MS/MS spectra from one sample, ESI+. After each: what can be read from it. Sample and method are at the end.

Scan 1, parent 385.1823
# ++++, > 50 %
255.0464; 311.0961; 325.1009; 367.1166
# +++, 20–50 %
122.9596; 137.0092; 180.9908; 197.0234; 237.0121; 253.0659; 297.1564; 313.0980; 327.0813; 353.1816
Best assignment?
Ion formula probably C17H30NaO8+. A better scan would help confirm this. Much of the strong signal is not assigned to this ion. Retention 2.8 min.

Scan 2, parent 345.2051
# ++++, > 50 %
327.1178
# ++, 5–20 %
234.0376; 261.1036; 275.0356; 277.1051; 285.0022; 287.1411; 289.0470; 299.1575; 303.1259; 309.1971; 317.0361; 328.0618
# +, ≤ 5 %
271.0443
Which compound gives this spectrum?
The ion is C21H29O4+. A better scan would help confirm this. Much of the strong signal is not assigned to this ion. Retention 3.1 min.

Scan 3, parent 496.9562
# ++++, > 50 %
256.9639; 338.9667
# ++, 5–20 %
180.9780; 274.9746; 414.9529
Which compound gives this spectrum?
Likely inorganic or metal-containing ion. Retention 2.6 min.

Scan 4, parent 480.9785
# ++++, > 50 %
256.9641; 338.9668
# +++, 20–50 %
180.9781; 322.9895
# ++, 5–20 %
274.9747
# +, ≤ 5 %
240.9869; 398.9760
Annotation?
Likely inorganic or metal-containing ion. Retention 2.6 min.

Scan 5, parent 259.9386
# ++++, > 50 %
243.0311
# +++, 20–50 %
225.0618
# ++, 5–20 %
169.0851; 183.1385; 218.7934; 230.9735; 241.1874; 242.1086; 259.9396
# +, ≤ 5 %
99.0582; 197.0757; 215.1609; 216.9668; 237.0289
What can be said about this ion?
Likely inorganic or metal-containing ion. A better scan would help confirm this. Retention 2.5 min.

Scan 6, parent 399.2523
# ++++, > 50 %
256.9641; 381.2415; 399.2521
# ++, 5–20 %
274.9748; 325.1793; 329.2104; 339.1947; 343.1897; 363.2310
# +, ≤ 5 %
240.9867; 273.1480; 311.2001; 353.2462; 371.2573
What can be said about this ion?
Mass differences fit H2O to 381.2415, C4H8 to 343.1897. Main product ions: 381.2415 C25H33O3+, 363.2310 C25H31O2+, 343.1897 C21H27O4+, 339.1947 C22H27O3+, 329.2104 C21H29O3+, 325.1793 C21H25O3+. C25H35O4+; most likely C25H34O4 as [M+H]+. No structure assigned. Retention 3.3 min.

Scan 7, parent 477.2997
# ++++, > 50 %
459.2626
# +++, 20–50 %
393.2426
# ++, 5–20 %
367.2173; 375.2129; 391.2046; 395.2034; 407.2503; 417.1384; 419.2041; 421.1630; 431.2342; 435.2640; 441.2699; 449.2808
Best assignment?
Ion formula probably C31H41O4+. May be an in-source fragment. Much of the strong signal is not assigned to this ion. Retention 3.2 min.

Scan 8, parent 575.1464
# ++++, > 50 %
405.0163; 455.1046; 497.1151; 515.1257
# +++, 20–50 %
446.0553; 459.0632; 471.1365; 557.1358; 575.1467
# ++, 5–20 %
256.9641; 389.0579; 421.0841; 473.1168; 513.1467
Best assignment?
Mass differences fit H2O to 557.1358, C2H4O2 to 515.1257. Candidate ion formulas, none certain: C38H23O6+ (score 0.83, explains 96%). Assuming C38H23O6+: peaks explained: 557.1358 C38H21O5+, 515.1257 C36H19O4+, 513.1467 C37H21O3+, 471.1365 C35H19O2+. Retention 3.0 min.

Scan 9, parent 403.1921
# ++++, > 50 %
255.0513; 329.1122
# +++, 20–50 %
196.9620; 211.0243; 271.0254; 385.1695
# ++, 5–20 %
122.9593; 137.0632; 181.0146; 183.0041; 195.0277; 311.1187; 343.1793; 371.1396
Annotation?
Ion formula probably C17H32NaO9+. A better scan would help confirm this. Much of the strong signal is not assigned to this ion. Retention 2.7 min.

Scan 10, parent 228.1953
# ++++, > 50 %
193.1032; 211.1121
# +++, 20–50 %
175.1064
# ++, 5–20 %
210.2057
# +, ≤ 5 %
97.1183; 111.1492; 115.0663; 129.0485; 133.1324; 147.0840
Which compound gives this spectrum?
Ion formula probably C13H26NO2+. A better scan would help confirm this. Much of the strong signal is not assigned to this ion. Retention 3.2 min.

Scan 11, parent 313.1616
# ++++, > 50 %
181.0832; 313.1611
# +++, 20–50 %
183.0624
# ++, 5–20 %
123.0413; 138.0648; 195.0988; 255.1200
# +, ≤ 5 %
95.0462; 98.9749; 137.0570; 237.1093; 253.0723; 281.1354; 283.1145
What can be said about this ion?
Assigned ions: 183.0624 C7H12NaO4+, 181.0832 C8H14NaO3+, 123.0413 C5H8NaO2+. C14H26NaO6+; most likely C14H26O6 as [M+Na]+. No structure assigned. Retention 2.8 min.

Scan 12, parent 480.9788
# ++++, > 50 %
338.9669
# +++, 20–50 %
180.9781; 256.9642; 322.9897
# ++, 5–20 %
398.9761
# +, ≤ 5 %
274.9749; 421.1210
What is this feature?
Likely inorganic or metal-containing ion. Retention 2.8 min.

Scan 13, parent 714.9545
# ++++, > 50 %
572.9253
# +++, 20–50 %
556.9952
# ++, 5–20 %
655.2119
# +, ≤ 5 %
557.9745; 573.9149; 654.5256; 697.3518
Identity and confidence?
Candidate ion formulas, none certain: C21H17O24P2+ (score 0.14, explains 78%). Retention 2.6 min.

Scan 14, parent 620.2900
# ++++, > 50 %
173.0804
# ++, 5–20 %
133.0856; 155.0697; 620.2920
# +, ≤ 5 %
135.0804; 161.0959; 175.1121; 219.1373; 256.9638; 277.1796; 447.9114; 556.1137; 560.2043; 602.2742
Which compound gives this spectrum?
Ion formula probably C28H46NO14+. A better scan would help confirm this. Retention 3.1 min.

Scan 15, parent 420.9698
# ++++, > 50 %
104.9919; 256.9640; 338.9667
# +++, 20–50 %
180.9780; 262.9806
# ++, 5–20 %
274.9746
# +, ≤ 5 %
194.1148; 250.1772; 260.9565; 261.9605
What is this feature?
Likely inorganic or metal-containing ion. Retention 2.6 min.

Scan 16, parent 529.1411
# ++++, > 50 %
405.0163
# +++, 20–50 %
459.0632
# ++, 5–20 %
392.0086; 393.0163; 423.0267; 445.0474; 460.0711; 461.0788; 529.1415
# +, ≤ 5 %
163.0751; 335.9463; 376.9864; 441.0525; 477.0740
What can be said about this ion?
Mass differences fit C5H8 to 461.0788. Candidate ion formulas, none certain: C23H26N2NaO11+ (score 0.14, explains 87%). Retention 3.1 min.

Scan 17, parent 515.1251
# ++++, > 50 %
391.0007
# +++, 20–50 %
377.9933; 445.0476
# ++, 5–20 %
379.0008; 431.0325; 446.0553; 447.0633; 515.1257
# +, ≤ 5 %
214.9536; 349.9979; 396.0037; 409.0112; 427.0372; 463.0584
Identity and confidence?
Mass differences fit C5H8 to 447.0633. Candidate ion formulas, none certain: C22H24N2NaO11+ (score 0.16, explains 90%); C17H28N2O14P+ (score 0.13, explains 90%); C28H23N2O6S+ (score 0.11, explains 88%). Retention 2.9 min.

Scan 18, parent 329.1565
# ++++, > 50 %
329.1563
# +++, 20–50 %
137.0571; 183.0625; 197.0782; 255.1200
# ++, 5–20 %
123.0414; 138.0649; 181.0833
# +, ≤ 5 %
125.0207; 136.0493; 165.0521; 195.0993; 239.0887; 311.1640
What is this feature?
Ion formula probably C14H26NaO7+. Another ion of the same compound would help confirm this. Retention 2.8 min.

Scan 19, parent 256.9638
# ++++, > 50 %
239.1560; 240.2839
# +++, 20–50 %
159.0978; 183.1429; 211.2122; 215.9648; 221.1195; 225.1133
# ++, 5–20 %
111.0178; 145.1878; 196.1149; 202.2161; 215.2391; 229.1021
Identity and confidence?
Likely inorganic or metal-containing ion. A better scan would help confirm this. Retention 3.0 min.

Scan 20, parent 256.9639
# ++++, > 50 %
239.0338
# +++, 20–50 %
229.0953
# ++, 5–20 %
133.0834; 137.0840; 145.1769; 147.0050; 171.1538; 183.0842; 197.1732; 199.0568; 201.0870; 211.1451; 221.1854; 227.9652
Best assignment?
Likely inorganic or metal-containing ion. A better scan would help confirm this. Retention 3.3 min.

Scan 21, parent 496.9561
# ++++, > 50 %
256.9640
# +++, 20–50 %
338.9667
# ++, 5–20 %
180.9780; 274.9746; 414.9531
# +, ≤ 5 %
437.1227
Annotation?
Likely inorganic or metal-containing ion. Retention 2.7 min.

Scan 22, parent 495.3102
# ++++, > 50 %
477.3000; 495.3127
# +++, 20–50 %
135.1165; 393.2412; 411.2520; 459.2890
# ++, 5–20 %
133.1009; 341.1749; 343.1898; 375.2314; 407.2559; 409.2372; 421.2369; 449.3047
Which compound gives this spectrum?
Mass differences fit H2O to 477.3000, 2 H2O to 459.2890, CH2O2 to 449.3047. By mass alone: 135.1165 C10H15+, 133.1009 C10H13+. Candidate ion formulas, none certain: C31H43O5+ (score 0.77, explains 96%). Retention 3.2 min.

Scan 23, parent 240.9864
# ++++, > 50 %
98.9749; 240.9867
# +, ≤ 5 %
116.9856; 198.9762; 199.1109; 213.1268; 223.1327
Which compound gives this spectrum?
Likely inorganic or metal-containing ion. Retention 3.3 min.

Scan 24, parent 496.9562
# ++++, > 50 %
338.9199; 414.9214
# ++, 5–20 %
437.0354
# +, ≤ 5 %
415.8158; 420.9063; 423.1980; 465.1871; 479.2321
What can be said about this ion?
Likely inorganic or metal-containing ion. A better scan would help confirm this. Retention 2.6 min.

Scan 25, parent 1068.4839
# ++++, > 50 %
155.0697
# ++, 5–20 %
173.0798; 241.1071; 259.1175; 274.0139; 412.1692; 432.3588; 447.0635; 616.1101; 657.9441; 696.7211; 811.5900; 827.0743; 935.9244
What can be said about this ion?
C48H78NO25+; most likely C48H74O25 as [M+NH4]+. No structure assigned. A better scan would help confirm this. Retention 2.5 min.
Candidates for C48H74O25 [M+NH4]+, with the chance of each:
- CC(O)CC(=O)OC(C)CC(=O)OC(C)CC(=O)OC(C)CC(=O)OC(C)CC(=O)OC(C)CC(=O)OC(C)CC(=O)OC(C)CC(=O)OC(C)CC(=O)OC(C)CC(=O)OC(C)CC(=O)OC(C)CC(=O)O (in silico): 0.17
- something else: 0.83

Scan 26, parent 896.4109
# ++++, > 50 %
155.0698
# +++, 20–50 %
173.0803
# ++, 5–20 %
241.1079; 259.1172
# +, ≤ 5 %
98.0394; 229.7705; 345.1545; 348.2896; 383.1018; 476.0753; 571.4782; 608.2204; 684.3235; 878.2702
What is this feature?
Peaks explained: 259.1172 C12H19O6+, 173.0803 C8H13O4+, 155.0698 C8H11O3+. Likely CC(O)CC(=O)OC(C)CC(=O)OC(C)CC(=O)OC(C)CC(=O)OC(C)CC(=O)OC(C)CC(=O)OC(C)CC(=O)OC(C)CC(=O)OC(C)CC(=O)OC(C)CC(=O)O (C40H62O21, [M+NH4]+). Retention 2.5 min.
Candidates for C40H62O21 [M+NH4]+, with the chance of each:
- CC(O)CC(=O)OC(C)CC(=O)OC(C)CC(=O)OC(C)CC(=O)OC(C)CC(=O)OC(C)CC(=O)OC(C)CC(=O)OC(C)CC(=O)OC(C)CC(=O)OC(C)CC(=O)O: 0.70
- something else: 0.30

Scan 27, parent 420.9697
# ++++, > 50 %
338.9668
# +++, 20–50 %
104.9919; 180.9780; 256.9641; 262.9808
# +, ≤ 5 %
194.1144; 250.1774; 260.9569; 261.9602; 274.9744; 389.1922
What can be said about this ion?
Likely inorganic or metal-containing ion. Retention 2.8 min.

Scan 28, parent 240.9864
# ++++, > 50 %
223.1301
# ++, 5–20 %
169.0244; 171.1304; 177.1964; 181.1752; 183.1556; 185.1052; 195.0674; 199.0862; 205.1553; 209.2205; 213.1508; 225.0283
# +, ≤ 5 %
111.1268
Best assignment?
Likely inorganic or metal-containing ion. A better scan would help confirm this. Retention 3.2 min.

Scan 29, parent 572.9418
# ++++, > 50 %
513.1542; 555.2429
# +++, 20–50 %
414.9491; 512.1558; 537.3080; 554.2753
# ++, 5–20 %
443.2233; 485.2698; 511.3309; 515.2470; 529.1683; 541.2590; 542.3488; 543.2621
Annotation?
Likely inorganic or metal-containing ion. A better scan would help confirm this. Retention 2.9 min.

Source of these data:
Source given for the study: soil microbial community
Acquired on: LTQ Orbitrap Velos Pro
Run details: time: 30 min after wet-up; material: arid grassland soil; method: LC-MS/MS positive mode, reversed-phase lipidomics; treatment: rewetting with water to 19% gravimetric water
Data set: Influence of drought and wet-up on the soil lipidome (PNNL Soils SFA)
